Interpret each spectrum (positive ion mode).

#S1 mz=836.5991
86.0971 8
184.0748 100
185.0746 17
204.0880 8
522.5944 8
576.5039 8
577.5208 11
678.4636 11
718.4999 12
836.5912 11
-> Fragments with one fitting formula: 86.0971 C5H12N+. No confident formula. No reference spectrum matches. RT 515 s.

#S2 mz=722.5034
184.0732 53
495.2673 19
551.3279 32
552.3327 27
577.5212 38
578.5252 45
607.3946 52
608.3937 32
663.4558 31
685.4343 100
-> No confident formula. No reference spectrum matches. RT 628 s.

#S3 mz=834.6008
125.0007 6 C2H6O4P+
131.0849 5 C10H11+
184.0733 100 C5H15NO4P+
185.0746 9
325.1545 5 C17H26O4P+
577.5182 6 C37H69O4+
652.6280 7
759.5656 6 C46H80O6P+ (loss of C2H5NO2)
830.6886 5
834.5928 12 C48H85NO8P+ (precursor)
-> C48H85NO8P+; most likely C48H84NO8P as [M+H]+. No structure assigned. Likely class: Glycerophospholipids. Confidence 0.97. RT 572 s.

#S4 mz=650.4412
86.0953 22 C5H12N+
184.0751 100 C12H10NO+
304.2668 20
321.2407 30 C20H33O3+
325.2296 15
335.2610 14 C24H33N+•
341.2880 14
349.2363 16 C21H33O4+
349.2736 26 C22H37O3+
350.2671 55 C21H36NO3+
-> A weak lead: PC 25:1;O, C33H64NO9P, [M+H]+. Confidence 0.57. RT 476 s.

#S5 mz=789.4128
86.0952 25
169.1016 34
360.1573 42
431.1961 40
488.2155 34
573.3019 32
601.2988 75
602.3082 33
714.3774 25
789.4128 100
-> Mass differences fit C2H5NO2 to 714.3774. Fragments with one fitting formula: 169.1016 C13H13+, 86.0952 C5H12N+. Often a marker: 86.0952 (leucine or isoleucine immonium); isomers are possible. No confident formula. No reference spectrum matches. RT 249 s.

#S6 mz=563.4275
98.0823 11
109.1053 11
112.1116 11 C7H14N+
252.2653 24
264.2691 100 C18H34N+
265.2674 14
282.2766 25 C18H36NO+
282.3148 23 C19H40N+
561.4700 13
563.4290 37 C29H59N2O8+ (precursor)
-> A weak lead: HexCer 23:1;O2, C29H55NO8, [M+NH4]+. Confidence 0.57. RT 704 s.

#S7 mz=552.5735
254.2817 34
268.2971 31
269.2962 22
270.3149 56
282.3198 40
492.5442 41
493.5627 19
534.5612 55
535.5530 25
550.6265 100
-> Mass differences fit H2O to 534.5612. No confident formula. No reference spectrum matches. RT 680 s.

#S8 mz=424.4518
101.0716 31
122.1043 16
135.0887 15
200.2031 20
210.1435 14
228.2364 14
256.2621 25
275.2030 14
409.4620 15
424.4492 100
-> Best ion formula, uncertain: C28H58NO+. A better scan would help confirm this. Some main peaks are unassigned, so the spectrum may be mixed. RT 764 s.

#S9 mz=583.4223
133.0707 14
151.0741 26 C9H11O2+
161.0585 19 C10H9O2+
179.0711 17 C10H11O3+
189.0539 10 C11H9O3+
197.0815 12 C10H13O4+
207.0650 28 C11H11O4+
225.0771 100 C11H13O5+
226.0785 12
281.1366 12 C15H21O5+
-> Best ion formula, uncertain: C33H59O8+. Another ion of the same compound would help confirm this. Confidence 0.51. RT 625 s.

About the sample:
MS platform: maXis
Sample: run type: medium control
Title: Bicarbonate and Pseudomonas 3D
Repository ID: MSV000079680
